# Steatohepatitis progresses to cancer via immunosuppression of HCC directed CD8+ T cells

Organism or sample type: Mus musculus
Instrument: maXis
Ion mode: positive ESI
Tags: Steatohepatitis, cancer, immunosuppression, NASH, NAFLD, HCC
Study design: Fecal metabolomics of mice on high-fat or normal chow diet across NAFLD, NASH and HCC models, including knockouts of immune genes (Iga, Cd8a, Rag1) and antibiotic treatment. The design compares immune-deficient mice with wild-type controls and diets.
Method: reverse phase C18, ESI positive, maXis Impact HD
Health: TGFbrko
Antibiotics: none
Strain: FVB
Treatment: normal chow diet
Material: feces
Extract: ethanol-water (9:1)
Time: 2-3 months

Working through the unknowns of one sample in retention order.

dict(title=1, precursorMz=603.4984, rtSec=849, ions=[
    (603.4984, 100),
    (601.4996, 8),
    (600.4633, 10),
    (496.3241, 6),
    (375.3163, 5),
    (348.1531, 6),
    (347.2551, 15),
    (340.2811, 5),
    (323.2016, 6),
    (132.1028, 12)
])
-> Tentative composition C38H67O5+.

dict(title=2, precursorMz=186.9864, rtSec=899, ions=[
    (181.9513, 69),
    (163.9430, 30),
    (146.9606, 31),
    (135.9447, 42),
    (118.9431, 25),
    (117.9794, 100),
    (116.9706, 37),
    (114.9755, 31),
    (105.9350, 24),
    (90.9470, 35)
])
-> Likely inorganic or metal-containing ion. Confidence 0.65.

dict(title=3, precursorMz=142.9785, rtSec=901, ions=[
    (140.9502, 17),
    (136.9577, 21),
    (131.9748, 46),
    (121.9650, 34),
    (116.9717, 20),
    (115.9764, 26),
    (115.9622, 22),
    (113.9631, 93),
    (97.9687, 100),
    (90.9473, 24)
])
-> Likely inorganic or metal-containing ion. Confidence 0.65.
